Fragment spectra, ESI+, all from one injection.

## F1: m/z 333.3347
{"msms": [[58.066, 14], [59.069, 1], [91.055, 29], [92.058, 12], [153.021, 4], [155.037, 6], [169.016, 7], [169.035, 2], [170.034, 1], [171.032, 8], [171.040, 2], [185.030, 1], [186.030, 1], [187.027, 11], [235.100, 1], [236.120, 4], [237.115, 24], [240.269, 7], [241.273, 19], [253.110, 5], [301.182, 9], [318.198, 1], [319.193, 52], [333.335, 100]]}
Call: Ion formula probably C23H42N+. What was isolated is the M+1 isotope of that ion. Elutes at 15.8 min.

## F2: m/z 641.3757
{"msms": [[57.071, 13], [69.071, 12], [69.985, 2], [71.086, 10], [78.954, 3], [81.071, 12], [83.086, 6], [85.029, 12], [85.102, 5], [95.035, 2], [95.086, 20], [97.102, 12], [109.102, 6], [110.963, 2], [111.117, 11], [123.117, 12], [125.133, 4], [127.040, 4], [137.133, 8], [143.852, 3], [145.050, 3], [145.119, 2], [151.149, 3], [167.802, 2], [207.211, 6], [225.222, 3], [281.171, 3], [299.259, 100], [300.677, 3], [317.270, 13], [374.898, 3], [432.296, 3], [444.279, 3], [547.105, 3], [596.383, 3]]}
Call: Ion formula probably C30H57O14+. Elutes at 15.8 min.
Assigned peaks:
  57.071 C4H9+
  69.071 C5H9+
  71.086 C5H11+
  81.071 C6H9+
  83.086 C6H11+
  85.029 C4H5O2+
  85.102 C6H13+
  95.086 C7H11+
  97.102 C7H13+
  109.102 C8H13+
  111.117 C8H15+
  123.117 C9H15+
  127.040 C6H7O3+
  137.133 C10H17+
  207.211 C15H27+
  299.259 C18H35O3+
  317.270 C18H37O4+

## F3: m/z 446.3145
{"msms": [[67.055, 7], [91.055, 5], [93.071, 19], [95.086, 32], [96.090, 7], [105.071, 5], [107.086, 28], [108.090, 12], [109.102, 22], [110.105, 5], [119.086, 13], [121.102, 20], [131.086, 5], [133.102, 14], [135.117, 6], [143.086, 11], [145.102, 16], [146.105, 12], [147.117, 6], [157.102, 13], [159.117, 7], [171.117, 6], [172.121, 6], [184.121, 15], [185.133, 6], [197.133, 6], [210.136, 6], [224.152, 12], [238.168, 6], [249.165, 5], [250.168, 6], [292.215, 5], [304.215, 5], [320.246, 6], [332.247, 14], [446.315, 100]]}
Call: Low-mass fragments fit 171.117 C13H15+, 159.117 C12H15+, 157.102 C12H13+, 147.117 C11H15+, 145.102 C11H13+, 143.086 C11H11+, 135.117 C10H15+, 133.102 C10H13+, 131.086 C10H11+, 121.102 C9H13+, 119.086 C9H11+, 109.102 C8H13+, 107.086 C8H11+, 105.071 C8H9+, 95.086 C7H11+, 93.071 C7H9+, 91.055 C7H7+. Possible markers: 91.055 (benzyl or tropylium). No confident formula. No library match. Elutes at 15.8 min.

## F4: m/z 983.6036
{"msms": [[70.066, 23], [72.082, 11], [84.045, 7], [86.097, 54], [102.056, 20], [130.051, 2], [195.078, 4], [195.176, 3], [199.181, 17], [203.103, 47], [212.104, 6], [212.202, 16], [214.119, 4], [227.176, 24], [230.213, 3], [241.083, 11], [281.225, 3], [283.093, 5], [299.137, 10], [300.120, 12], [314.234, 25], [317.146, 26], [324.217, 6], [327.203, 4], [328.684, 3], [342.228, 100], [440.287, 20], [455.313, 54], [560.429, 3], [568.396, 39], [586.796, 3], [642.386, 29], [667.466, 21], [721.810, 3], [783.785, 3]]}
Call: Low-mass fragments fit 102.056 C4H8NO2+, 86.097 C5H12N+. Possible markers: 86.097 (leucine or isoleucine immonium). No confident formula. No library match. Elutes at 15.8 min.

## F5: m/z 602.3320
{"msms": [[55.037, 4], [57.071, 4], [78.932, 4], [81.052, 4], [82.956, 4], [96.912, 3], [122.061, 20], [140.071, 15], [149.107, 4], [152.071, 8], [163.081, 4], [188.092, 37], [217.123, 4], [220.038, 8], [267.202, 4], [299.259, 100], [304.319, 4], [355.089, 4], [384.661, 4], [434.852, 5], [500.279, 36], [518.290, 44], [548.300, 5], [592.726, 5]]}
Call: Low-mass fragments fit 152.071 C8H10NO2+, 140.071 C7H10NO2+, 122.061 C7H8NO+. Tentative formulas, best first: C31H49NNaO9+ (score 0.15, explains 70%). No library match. Elutes at 15.9 min.

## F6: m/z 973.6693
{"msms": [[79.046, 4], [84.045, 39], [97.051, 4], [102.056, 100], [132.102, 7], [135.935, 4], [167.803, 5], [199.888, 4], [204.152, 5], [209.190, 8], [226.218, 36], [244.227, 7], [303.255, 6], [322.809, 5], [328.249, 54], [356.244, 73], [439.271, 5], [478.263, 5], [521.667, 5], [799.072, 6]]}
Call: Likely formula C25H46N2O7 ([2M+H]+, ion C50H93N4O14+). This ion alone may not settle the call. (p = 0.75). Elutes at 15.9 min.
Assigned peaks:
  84.045 C4H6NO+
  102.056 C4H8NO2+
  132.102 C6H14NO2+
  209.190 C14H25O+
  226.218 C14H28NO+
  244.227 C14H30NO2+
  328.249 C18H34NO4+
  356.244 C19H34NO5+
  478.263 C17H40N3O12+

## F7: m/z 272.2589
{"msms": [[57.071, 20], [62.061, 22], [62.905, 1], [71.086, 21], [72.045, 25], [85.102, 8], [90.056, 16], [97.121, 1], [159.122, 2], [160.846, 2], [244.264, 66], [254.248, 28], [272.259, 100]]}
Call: Likely formula C16H33NO2 ([M+H]+, ion C16H34NO2+). (p = 0.88). Elutes at 15.9 min.
Assigned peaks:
  57.071 C4H9+
  62.061 C2H8NO+
  71.086 C5H11+
  72.045 C3H6NO+
  85.102 C6H13+
  90.056 C3H8NO2+
  244.264 C15H34NO+ (loss of CO)
  254.248 C16H32NO+ (loss of H2O)
  272.259 precursor

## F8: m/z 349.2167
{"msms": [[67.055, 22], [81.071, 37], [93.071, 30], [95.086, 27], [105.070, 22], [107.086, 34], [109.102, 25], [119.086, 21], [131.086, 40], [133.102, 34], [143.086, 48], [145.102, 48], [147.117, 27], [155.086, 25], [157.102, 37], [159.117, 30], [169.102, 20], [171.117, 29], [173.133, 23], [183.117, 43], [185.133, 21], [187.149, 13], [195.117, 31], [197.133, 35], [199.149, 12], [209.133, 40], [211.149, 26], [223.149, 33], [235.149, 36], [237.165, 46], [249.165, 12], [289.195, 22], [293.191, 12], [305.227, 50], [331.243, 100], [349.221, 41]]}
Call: Ion formula probably C24H29O2+. This ion alone may not settle the call. (p = 0.85). Elutes at 15.9 min.
Assigned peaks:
  67.055 C5H7+
  81.071 C6H9+
  93.071 C7H9+
  95.086 C7H11+
  105.070 C8H9+
  107.086 C8H11+
  109.102 C8H13+
  119.086 C9H11+
  131.086 C10H11+
  133.102 C10H13+
  143.086 C11H11+
  145.102 C11H13+
  147.117 C11H15+
  155.086 C12H11+
  157.102 C12H13+
  159.117 C12H15+
  169.102 C13H13+
  171.117 C13H15+
  173.133 C13H17+
  183.117 C14H15+
  185.133 C14H17+
  187.149 C14H19+
  195.117 C15H15+
  197.133 C15H17+
  199.149 C15H19+
  209.133 C16H17+
  211.149 C16H19+
  223.149 C17H19+
  235.149 C18H19+
  237.165 C18H21+
  249.165 C19H21+
  289.195 C22H25+ (loss of C2H4O2)
  293.191 C21H25O+ (loss of C3H4O)
  305.227 C23H29+ (loss of CO2)
  349.221 precursor

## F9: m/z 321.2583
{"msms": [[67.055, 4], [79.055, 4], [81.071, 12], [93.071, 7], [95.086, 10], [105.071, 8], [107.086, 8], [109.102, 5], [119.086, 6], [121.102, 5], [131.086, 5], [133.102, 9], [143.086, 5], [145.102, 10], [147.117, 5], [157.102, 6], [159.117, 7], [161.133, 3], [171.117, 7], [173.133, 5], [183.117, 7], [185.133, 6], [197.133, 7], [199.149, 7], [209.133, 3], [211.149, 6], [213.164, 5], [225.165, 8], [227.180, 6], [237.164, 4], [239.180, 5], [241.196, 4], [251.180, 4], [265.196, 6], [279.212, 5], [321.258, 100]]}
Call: Ion formula probably C24H33+. (p = 0.56). Elutes at 15.9 min.
Assigned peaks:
  67.055 C5H7+
  79.055 C6H7+
  81.071 C6H9+
  93.071 C7H9+
  95.086 C7H11+
  105.071 C8H9+
  107.086 C8H11+
  109.102 C8H13+
  119.086 C9H11+
  121.102 C9H13+
  131.086 C10H11+
  133.102 C10H13+
  143.086 C11H11+
  145.102 C11H13+
  147.117 C11H15+
  157.102 C12H13+
  159.117 C12H15+
  161.133 C12H17+
  171.117 C13H15+
  173.133 C13H17+
  183.117 C14H15+
  185.133 C14H17+
  197.133 C15H17+
  199.149 C15H19+
  209.133 C16H17+
  211.149 C16H19+
  213.164 C16H21+
  225.165 C17H21+ (loss of C7H12)
  227.180 C17H23+ (loss of C7H10)
  237.164 C18H21+ (loss of C6H12)
  239.180 C18H23+ (loss of C6H10)
  241.196 C18H25+ (loss of C6H8)
  251.180 C19H23+ (loss of C5H10)
  265.196 C20H25+ (loss of C4H8)
  279.212 C21H27+ (loss of C3H6)
  321.258 precursor

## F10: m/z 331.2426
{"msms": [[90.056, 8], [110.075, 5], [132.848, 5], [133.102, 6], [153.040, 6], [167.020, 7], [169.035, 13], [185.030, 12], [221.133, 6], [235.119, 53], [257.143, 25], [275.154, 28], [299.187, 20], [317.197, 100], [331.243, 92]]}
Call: Low-mass fragments fit 133.102 C10H13+, 90.056 C3H8NO2+. No confident formula. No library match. Elutes at 15.9 min.

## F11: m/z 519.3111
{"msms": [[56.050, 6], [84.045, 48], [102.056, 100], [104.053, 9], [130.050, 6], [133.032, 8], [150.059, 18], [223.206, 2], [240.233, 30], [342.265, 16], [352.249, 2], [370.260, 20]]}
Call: Low-mass fragments fit 130.050 C5H8NO3+, 102.056 C4H8NO2+, 84.045 C4H6NO+. Possible markers: 84.045 (glutamate or glutamine fragment). Tentative formulas, best first: C25H47N2O7S+ (score 0.34, explains 87%). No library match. Elutes at 16.0 min.

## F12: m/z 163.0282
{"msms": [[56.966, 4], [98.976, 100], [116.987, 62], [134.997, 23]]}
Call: Likely inorganic or metal-containing ion. (p = 0.80). Elutes at 16.0 min.

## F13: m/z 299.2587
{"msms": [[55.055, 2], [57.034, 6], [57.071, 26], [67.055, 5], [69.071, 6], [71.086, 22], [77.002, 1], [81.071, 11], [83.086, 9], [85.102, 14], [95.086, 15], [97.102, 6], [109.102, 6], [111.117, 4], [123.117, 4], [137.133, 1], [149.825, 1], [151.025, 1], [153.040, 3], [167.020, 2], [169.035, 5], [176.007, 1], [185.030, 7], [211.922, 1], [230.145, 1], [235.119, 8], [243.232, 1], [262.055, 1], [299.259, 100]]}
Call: Likely the lipid MG 15:0 (C18H36O4, [M+H-H2O]+). (p = 0.80). Elutes at 16.0 min.
Assigned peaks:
  55.055 C4H7+
  57.034 C3H5O+
  57.071 C4H9+
  67.055 C5H7+
  69.071 C5H9+
  71.086 C5H11+
  81.071 C6H9+
  83.086 C6H11+
  85.102 C6H13+
  95.086 C7H11+
  97.102 C7H13+
  109.102 C8H13+
  111.117 C8H15+
  123.117 C9H15+
  243.232 C15H31O2+ (loss of C3H4O)
  299.259 precursor

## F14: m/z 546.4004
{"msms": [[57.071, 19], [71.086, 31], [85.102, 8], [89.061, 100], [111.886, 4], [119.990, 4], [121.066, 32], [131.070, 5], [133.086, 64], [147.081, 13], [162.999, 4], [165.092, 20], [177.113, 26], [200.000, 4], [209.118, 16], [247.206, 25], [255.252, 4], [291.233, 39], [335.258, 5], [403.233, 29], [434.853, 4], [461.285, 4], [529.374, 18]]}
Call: Tentatively CCCCCCCCCc1ccc(OCCOCCOCCOCCOCCOCCOCCO)cc1 or a related isomer (C29H52O8, [M+NH4]+). (p = 0.52). Elutes at 16.0 min.
Assigned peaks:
  57.071 C4H9+
  71.086 C5H11+
  85.102 C6H13+
  121.066 C8H9O+
  131.070 C6H11O3+
  147.081 C10H11O+
  165.092 C10H13O2+
  209.118 C12H17O3+
  247.206 C17H27O+
  291.233 C19H31O2+
  529.374 C29H53O8+ (loss of NH3)
Chance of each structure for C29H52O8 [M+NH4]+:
  0.21 CCCCCCCCCc1ccc(OCCOCCOCCOCCOCCOCCOCCO)cc1
  0.18 CCCCCCC(C)(C)c1ccc(OCCOCCOCCOCCOCCOCCOCCO)cc1
  0.61 not listed

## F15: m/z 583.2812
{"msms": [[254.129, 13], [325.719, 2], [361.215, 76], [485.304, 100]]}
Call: Ion formula probably C31H45NaO7P+. (p = 0.61). Elutes at 16.1 min.
Assigned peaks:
  485.304 C31H42NaO3+ (loss of H3PO4)

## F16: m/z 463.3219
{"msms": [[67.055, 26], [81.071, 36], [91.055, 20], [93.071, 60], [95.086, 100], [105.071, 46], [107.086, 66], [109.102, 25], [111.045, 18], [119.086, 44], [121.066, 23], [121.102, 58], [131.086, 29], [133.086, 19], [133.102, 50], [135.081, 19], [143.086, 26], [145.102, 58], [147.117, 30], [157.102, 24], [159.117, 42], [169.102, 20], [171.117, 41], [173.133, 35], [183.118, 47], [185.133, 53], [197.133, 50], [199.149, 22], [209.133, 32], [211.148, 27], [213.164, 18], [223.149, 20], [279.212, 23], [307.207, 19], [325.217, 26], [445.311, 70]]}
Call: Ion formula probably C31H43O3+. (p = 0.81). Elutes at 16.1 min.
Assigned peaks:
  67.055 C5H7+
  81.071 C6H9+
  91.055 C7H7+
  93.071 C7H9+
  95.086 C7H11+
  105.071 C8H9+
  107.086 C8H11+
  109.102 C8H13+
  111.045 C6H7O2+
  119.086 C9H11+
  121.066 C8H9O+
  121.102 C9H13+
  131.086 C10H11+
  133.102 C10H13+
  135.081 C9H11O+
  143.086 C11H11+
  145.102 C11H13+
  147.117 C11H15+
  157.102 C12H13+
  159.117 C12H15+
  169.102 C13H13+
  171.117 C13H15+
  173.133 C13H17+
  183.118 C14H15+
  185.133 C14H17+
  197.133 C15H17+
  199.149 C15H19+
  209.133 C16H17+
  211.148 C16H19+
  213.164 C16H21+
  223.149 C17H19+
  279.212 C21H27+
  307.207 C22H27O+
  325.217 C22H29O2+
  445.311 C31H41O2+ (loss of H2O)

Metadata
Organism or sample type: Bacillus amyloliquefaciens
Mass spectrometer: Q Exactive
Preparation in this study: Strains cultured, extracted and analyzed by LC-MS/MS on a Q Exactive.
Strain: GZYCT-4
Title: Tiny Earth JGI strains Batch 1
